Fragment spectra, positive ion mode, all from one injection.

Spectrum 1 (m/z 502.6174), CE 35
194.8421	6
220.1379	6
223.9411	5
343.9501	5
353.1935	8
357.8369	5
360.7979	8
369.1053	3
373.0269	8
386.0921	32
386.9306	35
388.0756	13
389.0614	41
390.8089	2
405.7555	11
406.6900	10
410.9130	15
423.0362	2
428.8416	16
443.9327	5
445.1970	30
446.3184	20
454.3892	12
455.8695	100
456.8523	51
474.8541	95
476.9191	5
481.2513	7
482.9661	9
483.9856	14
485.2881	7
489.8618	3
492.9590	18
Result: Reads as inorganic or metal-containing ion. The spectrum may be mixed. RT = 9.8 min

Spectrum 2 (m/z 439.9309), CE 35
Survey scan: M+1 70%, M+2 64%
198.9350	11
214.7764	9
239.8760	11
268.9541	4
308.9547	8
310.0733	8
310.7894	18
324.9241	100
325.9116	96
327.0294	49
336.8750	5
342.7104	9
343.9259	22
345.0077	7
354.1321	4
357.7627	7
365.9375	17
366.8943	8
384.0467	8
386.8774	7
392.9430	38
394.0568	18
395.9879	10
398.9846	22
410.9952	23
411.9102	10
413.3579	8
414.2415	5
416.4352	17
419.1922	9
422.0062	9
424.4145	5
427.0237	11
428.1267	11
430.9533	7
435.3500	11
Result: Reads as inorganic or metal-containing ion. RT = 9.9 min

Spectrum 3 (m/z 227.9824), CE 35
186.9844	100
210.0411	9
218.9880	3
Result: Reads as inorganic or metal-containing ion. This scan alone may not settle the call. RT = 10.5 min

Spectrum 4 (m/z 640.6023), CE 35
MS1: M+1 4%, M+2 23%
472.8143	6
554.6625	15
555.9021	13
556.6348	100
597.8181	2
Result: Reads as inorganic or metal-containing ion. RT = 11.0 min

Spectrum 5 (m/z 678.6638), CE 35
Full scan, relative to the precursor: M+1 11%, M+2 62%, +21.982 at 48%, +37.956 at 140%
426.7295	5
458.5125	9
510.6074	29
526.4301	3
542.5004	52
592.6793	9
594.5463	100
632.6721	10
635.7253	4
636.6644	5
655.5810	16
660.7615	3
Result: Reads as inorganic or metal-containing ion. RT = 11.4 min

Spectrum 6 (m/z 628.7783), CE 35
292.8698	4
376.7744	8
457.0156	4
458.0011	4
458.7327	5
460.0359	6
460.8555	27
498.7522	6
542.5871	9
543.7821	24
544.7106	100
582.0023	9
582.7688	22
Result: Reads as inorganic or metal-containing ion. The spectrum may be mixed. RT = 11.7 min

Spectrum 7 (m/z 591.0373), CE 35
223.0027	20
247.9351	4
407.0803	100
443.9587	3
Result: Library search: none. Tentative formulas, best first: C21H20O18P+, score 0.13. RT = 11.8 min

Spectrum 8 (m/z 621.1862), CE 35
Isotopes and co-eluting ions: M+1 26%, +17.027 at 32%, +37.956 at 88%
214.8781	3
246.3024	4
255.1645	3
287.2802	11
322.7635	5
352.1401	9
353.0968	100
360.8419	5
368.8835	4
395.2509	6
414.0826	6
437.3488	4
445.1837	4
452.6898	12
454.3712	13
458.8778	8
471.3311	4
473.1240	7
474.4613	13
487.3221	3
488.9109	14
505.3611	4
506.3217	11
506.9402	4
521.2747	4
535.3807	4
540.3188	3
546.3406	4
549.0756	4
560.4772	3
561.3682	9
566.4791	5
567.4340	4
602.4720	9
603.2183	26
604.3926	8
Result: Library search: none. Tentative formulas, best first: C35H29N2O9+, score 0.08. RT = 13.9 min

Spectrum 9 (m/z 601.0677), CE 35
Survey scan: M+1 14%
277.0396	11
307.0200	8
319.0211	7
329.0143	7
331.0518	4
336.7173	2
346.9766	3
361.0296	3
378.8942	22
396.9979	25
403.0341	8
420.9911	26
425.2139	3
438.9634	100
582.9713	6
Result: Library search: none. Tentative formulas, best first: C15H27N2O19P2+, score 0.59. Top candidate: [M+H]+ of C15H26N2O19P2. If C15H27N2O19P2+: peaks explained: 438.9634 C4H13N2O18P2+, 403.0341 C11H15O16+. RT = 14.4 min

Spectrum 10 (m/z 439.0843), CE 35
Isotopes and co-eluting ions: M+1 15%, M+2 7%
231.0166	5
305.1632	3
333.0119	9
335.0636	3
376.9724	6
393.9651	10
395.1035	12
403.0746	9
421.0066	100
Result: Reads as inorganic or metal-containing ion. This scan alone may not settle the call. RT = 15.3 min

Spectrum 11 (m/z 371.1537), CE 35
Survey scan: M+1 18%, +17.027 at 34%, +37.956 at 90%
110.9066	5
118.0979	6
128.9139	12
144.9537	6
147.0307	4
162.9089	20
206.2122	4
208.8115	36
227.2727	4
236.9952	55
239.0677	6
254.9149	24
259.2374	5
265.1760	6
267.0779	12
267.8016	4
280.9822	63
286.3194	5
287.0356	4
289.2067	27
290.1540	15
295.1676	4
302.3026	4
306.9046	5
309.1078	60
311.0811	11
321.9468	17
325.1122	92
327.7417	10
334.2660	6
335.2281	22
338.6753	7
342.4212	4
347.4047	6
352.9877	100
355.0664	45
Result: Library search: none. No formula scored well. Neutral losses: C2H6O to 325.1122. Small ions: 118.0979 C4H12N3O+. RT = 16.2 min

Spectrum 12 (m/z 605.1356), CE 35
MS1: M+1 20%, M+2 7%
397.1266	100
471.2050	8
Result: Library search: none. Tentative formulas, best first: C25H35O11P2S+, score 0.08. RT = 16.5 min

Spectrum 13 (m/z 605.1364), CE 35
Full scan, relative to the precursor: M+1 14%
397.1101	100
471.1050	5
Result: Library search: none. Tentative formulas, best first: C19H36NaO16P2+, score 0.23. RT = 17.4 min

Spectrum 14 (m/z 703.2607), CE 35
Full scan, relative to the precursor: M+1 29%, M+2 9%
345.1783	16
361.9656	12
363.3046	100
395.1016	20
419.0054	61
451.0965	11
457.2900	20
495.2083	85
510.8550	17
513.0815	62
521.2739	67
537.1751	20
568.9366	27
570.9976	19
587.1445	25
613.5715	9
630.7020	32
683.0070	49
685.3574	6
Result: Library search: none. Tentative formulas, best first: C36H39N4O11+, score 0.09. RT = 18.9 min

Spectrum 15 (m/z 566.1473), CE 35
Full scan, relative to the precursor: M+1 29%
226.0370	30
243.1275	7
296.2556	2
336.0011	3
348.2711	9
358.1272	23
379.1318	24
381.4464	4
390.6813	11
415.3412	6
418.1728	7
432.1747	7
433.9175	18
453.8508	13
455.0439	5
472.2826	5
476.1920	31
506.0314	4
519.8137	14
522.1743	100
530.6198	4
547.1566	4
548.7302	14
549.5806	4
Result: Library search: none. No formula scored well. RT = 22.5 min

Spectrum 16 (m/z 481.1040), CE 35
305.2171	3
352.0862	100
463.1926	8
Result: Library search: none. Tentative formulas, best first: C22H22N2NaO7S+, score 0.25. The spectrum may be mixed. RT = 24.2 min

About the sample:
Listed for the study as a whole: Petroselinum crispum, blank sample
Instrument: LTQ-FT (Thermo Fisher Scientific)
Sample: treatment: cultivation shelf grown; tissue: shoot; organism: Petroselinum crispum; cultivar: Paramount
Project: LC-MS analysis of parsley
Accession: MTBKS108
